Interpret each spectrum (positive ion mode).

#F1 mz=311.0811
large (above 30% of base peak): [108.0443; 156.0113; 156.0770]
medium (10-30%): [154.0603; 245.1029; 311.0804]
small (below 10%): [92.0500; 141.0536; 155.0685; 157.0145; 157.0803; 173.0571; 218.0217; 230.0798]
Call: Likely Sulfadimethoxine, COc1cc(NS(=O)(=O)c2ccc(N)cc2)nc(OC)n1 (C12H14N4O4S, [M+H]+). Likely class: Benzene and substituted derivatives. Retention 4.4 min.
Peak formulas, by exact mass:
  311.0804: precursor
  245.1029: C12H13N4O2+ (loss of H2O2S)
  156.0770: C6H10N3O2+ from *Nc1cc(OC)nc(OC)n1
  156.0113: C6H6NO2S+ from *S(=O)(=O)c1ccc(N)cc1
  154.0603: C6H8N3O2+ from *Nc1cc(OC)nc(OC)n1
  108.0443: C6H6NO+
  92.0500: C6H6N+ from *c1ccc(N)cc1
Structure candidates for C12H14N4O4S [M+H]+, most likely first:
  Sulfadimethoxine, COc1cc(NS(=O)(=O)c2ccc(N)cc2)nc(OC)n1, p=0.79
  sulphamoprine, COc1cc(OC)nc(NS(=O)(=O)c2ccc(N)cc2)n1, p=0.09
  Sulfadoxine, COc1ncnc(NS(=O)(=O)c2ccc(N)cc2)c1OC, p=0.05
  something else, p=0.07

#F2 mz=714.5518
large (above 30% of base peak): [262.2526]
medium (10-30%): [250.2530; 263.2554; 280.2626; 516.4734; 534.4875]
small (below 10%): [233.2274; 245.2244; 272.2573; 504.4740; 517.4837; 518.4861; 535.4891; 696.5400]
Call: A weak lead: HexCer 34:2;O3, C40H75NO9, [M+H]+. Retention 9.9 min.
Peak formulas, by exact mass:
  696.5400: C40H74NO8+ (loss of H2O)
  534.4875: C34H64NO3+ (loss of C6H12O6)
  517.4837: C31H65O5+ (loss of C9H11NO4)
  262.2526: C18H32N+
  250.2530: C17H32N+
  233.2274: C17H29+

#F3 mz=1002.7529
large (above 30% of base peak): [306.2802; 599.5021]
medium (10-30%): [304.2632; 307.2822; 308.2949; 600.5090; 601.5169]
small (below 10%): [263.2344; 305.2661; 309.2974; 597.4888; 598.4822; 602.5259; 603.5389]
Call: C59H105NO9P+; most likely C59H104NO9P as [M+H]+. No structure assigned. Retention 10.0 min.
Peak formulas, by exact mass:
  602.5259: C35H73NO4P+
  599.5021: C39H67O4+
  597.4888: C39H65O4+
  308.2949: C20H38NO+
  306.2802: C20H36NO+
  304.2632: C20H34NO+
Structure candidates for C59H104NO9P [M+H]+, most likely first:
  CCCCCC=CCC=CCCCCCCCC(=O)NCCOP(=O)(O)OCC(COC(=O)CCCCCCCC=CCC=CCCCCC)OC(=O)CCCCCCCC=CCC=CCCCCC, p=0.30
  CCCC=CCC=CCCCCCCCC(=O)OCC(COP(=O)(O)OCCNC(=O)CCCCCCCC=CCC=CCCCCC)OC(=O)CCCCCCCCCC=CCC=CCCCCC, p=0.06
  something else, p=0.64

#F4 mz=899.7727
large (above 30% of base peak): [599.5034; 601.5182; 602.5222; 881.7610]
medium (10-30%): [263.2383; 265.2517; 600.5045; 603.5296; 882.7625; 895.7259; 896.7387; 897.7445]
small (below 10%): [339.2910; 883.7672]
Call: C57H103O7+; most likely C57H102O7 as [M+H]+. No structure assigned. Retention 9.7 min.
Peak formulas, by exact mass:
  881.7610: C57H101O6+ (loss of H2O)
  601.5182: C39H69O4+
  599.5034: C39H67O4+
  339.2910: C21H39O3+
  263.2383: C18H31O+

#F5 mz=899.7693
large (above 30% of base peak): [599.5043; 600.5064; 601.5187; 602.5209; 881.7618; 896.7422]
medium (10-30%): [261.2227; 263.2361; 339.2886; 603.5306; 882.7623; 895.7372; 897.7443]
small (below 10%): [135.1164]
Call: C57H103O7+; most likely C57H102O7 as [M+H]+. No structure assigned. Retention 10.1 min.

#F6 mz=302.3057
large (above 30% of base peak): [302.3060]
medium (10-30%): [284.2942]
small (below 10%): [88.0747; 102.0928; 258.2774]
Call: Composition C18H40NO2+; not identified further. A better scan would help confirm this. Retention 6.4 min.

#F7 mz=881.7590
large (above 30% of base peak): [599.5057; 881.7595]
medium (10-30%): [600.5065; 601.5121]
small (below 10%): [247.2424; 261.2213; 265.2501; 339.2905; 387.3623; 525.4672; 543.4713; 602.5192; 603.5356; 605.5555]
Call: C57H101O6+; most likely C57H100O6 as [M+H]+. No structure assigned. Retention 10.2 min.
Peak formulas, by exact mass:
  881.7595: precursor
  603.5356: C39H71O4+
  599.5057: C39H67O4+
  525.4672: C36H61O2+
  387.3623: C27H47O+
  339.2905: C21H39O3+
  261.2213: C18H29O+
  247.2424: C18H31+

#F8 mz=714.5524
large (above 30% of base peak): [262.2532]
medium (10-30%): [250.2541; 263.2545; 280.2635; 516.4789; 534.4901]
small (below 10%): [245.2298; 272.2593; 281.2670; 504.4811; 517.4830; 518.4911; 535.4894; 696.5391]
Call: A weak lead: HexCer 34:2;O3, C40H75NO9, [M+H]+. Retention 9.9 min.
Peak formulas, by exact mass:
  535.4894: C38H63O+ (loss of C2H13NO8)
  534.4901: C34H64NO3+ (loss of C6H12O6)
  517.4830: C31H65O5+ (loss of C9H11NO4)
  516.4789: C34H62NO2+ (loss of C6H14O7)
  280.2635: C18H34NO+
  272.2593: C16H34NO2+
  262.2532: C18H32N+
  250.2541: C17H32N+

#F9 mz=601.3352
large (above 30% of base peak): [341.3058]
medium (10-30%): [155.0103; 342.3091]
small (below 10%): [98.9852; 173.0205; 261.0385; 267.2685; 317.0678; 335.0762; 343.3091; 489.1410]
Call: Probably LPI 18:0, C27H53O12P, as [M+H]+. Retention 7.4 min.
Peak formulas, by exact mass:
  341.3058: C21H41O3+
  267.2685: C18H35O+
  155.0103: C3H8O5P+
  98.9852: H4O4P+

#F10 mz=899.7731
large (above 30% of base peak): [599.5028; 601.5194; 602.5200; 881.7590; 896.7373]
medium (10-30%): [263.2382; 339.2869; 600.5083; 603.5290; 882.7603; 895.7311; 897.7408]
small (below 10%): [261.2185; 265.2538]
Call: C57H103O7+; most likely C57H102O7 as [M+H]+. No structure assigned. Retention 10.1 min.
Peak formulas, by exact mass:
  881.7590: C57H101O6+ (loss of H2O)
  601.5194: C39H69O4+
  599.5028: C39H67O4+
  265.2538: C18H33O+
  263.2382: C18H31O+

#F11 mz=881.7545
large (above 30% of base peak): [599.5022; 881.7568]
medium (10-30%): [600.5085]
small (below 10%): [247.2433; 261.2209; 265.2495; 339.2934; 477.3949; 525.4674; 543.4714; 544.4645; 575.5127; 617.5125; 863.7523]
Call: Best ion formula, uncertain: C55H102NaO6+. A better scan would help confirm this. Retention 11.2 min.
Peak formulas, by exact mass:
  881.7568: precursor
  617.5125: C37H70NaO5+
  525.4674: C36H61O2+
  477.3949: C30H53O4+
  261.2209: C18H29O+
  247.2433: C18H31+

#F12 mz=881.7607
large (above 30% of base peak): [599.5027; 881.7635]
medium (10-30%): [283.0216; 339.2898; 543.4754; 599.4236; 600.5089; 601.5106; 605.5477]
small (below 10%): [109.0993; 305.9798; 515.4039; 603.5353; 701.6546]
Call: C57H101O6+; most likely C57H100O6 as [M+H]+. No structure assigned. Retention 9.7 min.

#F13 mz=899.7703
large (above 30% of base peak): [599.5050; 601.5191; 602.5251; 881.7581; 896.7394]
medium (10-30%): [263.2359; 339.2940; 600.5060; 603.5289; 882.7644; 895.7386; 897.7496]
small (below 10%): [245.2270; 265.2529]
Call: C57H103O7+; most likely C57H102O7 as [M+H]+. No structure assigned. Retention 10.6 min.

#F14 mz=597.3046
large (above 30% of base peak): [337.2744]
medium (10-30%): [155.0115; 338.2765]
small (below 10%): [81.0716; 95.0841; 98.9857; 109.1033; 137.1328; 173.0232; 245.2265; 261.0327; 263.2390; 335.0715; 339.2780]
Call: A weak lead: LPI 18:2, C27H49O12P, [M+H]+. A better scan would help confirm this. Retention 6.6 min.
Peak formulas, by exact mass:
  337.2744: C21H37O3+
  245.2265: C18H29+
  155.0115: C3H8O5P+
  137.1328: C10H17+

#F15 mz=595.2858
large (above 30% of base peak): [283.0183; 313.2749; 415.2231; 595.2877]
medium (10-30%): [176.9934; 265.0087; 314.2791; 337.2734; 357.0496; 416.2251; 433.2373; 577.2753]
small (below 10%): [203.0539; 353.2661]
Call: Probably LPI 16:0, C25H49O12P, as [M+Na]+. Retention 6.8 min.
Peak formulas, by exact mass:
  595.2877: precursor
  577.2753: C25H47NaO11P+ (loss of H2O)
  415.2231: C19H37NaO6P+ (loss of C6H12O6)
  353.2661: C19H38NaO4+
  337.2734: C21H37O3+
  313.2749: C19H37O3+
  265.0087: C6H11NaO8P+
  176.9934: C3H7NaO5P+

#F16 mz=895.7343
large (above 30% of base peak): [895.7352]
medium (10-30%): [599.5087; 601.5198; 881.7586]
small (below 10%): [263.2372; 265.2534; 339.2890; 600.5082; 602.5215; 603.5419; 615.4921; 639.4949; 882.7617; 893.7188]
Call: No formula scored well. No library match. Retention 10.8 min.

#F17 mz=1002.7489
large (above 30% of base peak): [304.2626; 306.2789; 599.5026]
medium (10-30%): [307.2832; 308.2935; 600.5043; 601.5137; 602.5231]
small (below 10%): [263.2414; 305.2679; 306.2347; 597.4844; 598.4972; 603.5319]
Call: C59H105NO9P+; most likely C59H104NO9P as [M+H]+. No structure assigned. Retention 9.9 min.
Peak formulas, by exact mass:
  599.5026: C39H67O4+
  597.4844: C32H70O7P+
  306.2789: C20H36NO+
Structure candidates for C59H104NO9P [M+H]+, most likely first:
  CCCCCC=CCC=CCCCCCCCC(=O)NCCOP(=O)(O)OCC(COC(=O)CCCCCCCC=CCC=CCCCCC)OC(=O)CCCCCCCC=CCC=CCCCCC, p=0.30
  CCCC=CCC=CCCCCCCCC(=O)OCC(COP(=O)(O)OCCNC(=O)CCCCCCCC=CCC=CCCCCC)OC(=O)CCCCCCCCCC=CCC=CCCCCC, p=0.06
  something else, p=0.64

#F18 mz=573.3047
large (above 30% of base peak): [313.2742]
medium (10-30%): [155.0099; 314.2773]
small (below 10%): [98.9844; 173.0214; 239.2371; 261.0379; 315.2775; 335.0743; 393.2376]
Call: Probably LPI 16:0, C25H49O12P, as [M+H]+. Retention 6.8 min.
Peak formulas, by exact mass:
  313.2742: C19H37O3+
  239.2371: C16H31O+
  155.0099: C3H8O5P+
  98.9844: H4O4P+

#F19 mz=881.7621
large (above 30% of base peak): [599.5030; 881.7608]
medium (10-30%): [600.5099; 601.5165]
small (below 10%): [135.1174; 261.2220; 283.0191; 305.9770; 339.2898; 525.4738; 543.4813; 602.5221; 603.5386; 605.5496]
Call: C57H101O6+; most likely C57H100O6 as [M+H]+. No structure assigned. A better scan would help confirm this. Retention 9.9 min.
Peak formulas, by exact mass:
  881.7608: precursor
  605.5496: C39H73O4+
  599.5030: C39H67O4+
  339.2898: C21H39O3+
  261.2220: C18H29O+
  135.1174: C10H15+

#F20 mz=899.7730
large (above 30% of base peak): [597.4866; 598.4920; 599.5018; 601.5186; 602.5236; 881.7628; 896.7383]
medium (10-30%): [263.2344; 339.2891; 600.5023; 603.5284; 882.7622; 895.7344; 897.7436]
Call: C57H103O7+; most likely C57H102O7 as [M+H]+. No structure assigned. Retention 9.8 min.

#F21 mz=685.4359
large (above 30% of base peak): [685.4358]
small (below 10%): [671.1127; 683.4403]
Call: Best ion formula, uncertain: C42H63NaO4P+. Another ion of the same compound would help confirm this. Retention 11.7 min.

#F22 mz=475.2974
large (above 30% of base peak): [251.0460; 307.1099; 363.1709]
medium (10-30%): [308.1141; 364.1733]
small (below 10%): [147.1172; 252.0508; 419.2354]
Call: C28H44O4P+; most likely C28H43O4P as [M+H]+. No structure assigned. Retention 8.2 min.

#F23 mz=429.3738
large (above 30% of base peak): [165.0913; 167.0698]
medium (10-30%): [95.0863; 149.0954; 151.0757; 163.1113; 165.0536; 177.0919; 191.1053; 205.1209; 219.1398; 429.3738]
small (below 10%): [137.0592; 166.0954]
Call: Best ion formula, uncertain: C29H49O2+. A better scan would help confirm this. Retention 10.7 min.
Peak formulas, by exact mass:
  429.3738: precursor
  177.0919: C11H13O2+
  165.0913: C10H13O2+
  163.1113: C11H15O+
  151.0757: C9H11O2+
  149.0954: C10H13O+
  137.0592: C8H9O2+
  95.0863: C7H11+

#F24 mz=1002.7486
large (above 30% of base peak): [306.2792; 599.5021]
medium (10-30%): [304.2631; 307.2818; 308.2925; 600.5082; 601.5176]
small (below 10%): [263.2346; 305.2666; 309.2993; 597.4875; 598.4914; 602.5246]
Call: C59H105NO9P+; most likely C59H104NO9P as [M+H]+. No structure assigned. Likely class: Glycerophospholipids. Retention 10.0 min.
Peak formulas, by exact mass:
  599.5021: C39H67O4+
  306.2792: C20H36NO+
  304.2631: C20H34NO+
Structure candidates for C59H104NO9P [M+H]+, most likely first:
  CCCCCC=CCC=CCCCCCCCC(=O)NCCOP(=O)(O)OCC(COC(=O)CCCCCCCC=CCC=CCCCCC)OC(=O)CCCCCCCC=CCC=CCCCCC, p=0.30
  CCCC=CCC=CCCCCCCCC(=O)OCC(COP(=O)(O)OCCNC(=O)CCCCCCCC=CCC=CCCCCC)OC(=O)CCCCCCCCCC=CCC=CCCCCC, p=0.06
  something else, p=0.64

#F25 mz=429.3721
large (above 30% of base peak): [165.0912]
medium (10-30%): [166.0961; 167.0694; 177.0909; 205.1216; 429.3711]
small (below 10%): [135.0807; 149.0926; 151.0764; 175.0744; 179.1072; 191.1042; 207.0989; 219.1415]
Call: Best ion formula, uncertain: C29H49O2+. Retention 10.6 min.
Peak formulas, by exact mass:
  429.3711: precursor
  179.1072: C11H15O2+
  177.0909: C11H13O2+
  165.0912: C10H13O2+
  151.0764: C9H11O2+
  135.0807: C9H11O+
Structure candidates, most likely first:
  Cc1c(C)c2c(c(C)c1O)C=CC(C)(CCCC(C)CCCC(C)CCCC(C)C)O2 as [M+H]+, p=0.30
  Tocopherylquinone, CC1=C(C)C(=O)C(CCC(C)(O)CCCC(C)CCCC(C)CCCC(C)C)=C(C)C1=O as [M+H-H2O]+, p=0.07
  something else, p=0.63

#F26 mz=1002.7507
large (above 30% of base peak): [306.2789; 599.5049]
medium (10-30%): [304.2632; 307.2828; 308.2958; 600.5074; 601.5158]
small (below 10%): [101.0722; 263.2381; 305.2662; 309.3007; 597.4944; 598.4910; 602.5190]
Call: C59H105NO9P+; most likely C59H104NO9P as [M+H]+. No structure assigned. Retention 9.8 min.
Peak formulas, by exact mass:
  599.5049: C39H67O4+
  308.2958: C20H38NO+
  306.2789: C20H36NO+
  304.2632: C20H34NO+
  263.2381: C18H31O+
Structure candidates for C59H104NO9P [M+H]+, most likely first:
  CCCCCC=CCC=CCCCCCCCC(=O)NCCOP(=O)(O)OCC(COC(=O)CCCCCCCC=CCC=CCCCCC)OC(=O)CCCCCCCC=CCC=CCCCCC, p=0.30
  CCCC=CCC=CCCCCCCCC(=O)OCC(COP(=O)(O)OCCNC(=O)CCCCCCCC=CCC=CCCCCC)OC(=O)CCCCCCCCCC=CCC=CCCCCC, p=0.06
  something else, p=0.64

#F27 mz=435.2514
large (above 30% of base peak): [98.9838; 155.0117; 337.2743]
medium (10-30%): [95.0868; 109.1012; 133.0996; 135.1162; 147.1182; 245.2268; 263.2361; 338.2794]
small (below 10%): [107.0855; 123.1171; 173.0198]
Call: A weak lead: LPA 18:2, C21H39O7P, [M+H]+. Retention 7.1 min.
Peak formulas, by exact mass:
  337.2743: C21H37O3+ (loss of H3PO4)
  245.2268: C18H29+ (loss of C3H11O7P)
  135.1162: C10H15+
  123.1171: C9H15+
  109.1012: C8H13+
  107.0855: C8H11+
  98.9838: H4O4P+

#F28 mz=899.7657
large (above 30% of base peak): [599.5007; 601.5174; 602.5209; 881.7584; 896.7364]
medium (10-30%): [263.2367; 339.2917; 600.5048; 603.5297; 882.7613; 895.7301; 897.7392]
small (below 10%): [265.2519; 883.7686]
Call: Composition C57H103O7+; not identified further. Retention 9.8 min.

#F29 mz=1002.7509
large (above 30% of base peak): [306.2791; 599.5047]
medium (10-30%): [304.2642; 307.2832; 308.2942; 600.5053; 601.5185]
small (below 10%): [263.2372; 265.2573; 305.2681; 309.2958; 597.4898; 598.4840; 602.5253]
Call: C59H105NO9P+; most likely C59H104NO9P as [M+H]+. No structure assigned. Retention 9.3 min.
Peak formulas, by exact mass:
  601.5185: C39H69O4+
  599.5047: C39H67O4+
  597.4898: C39H65O4+
  308.2942: C20H38NO+
  306.2791: C20H36NO+
  304.2642: C20H34NO+
  263.2372: C18H31O+
Structure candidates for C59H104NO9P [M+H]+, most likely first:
  CCCCCC=CCC=CCCCCCCCC(=O)NCCOP(=O)(O)OCC(COC(=O)CCCCCCCC=CCC=CCCCCC)OC(=O)CCCCCCCC=CCC=CCCCCC, p=0.30
  CCCC=CCC=CCCCCCCCC(=O)OCC(COP(=O)(O)OCCNC(=O)CCCCCCCC=CCC=CCCCCC)OC(=O)CCCCCCCCCC=CCC=CCCCCC, p=0.06
  something else, p=0.64

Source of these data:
Source given for the study: food metagenome
Mass spectrometer: maXis
Material: food and beverage
Method: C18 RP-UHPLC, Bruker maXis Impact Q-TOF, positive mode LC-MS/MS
Extract: ethanol
Title: Global Foodomics dataset 3500
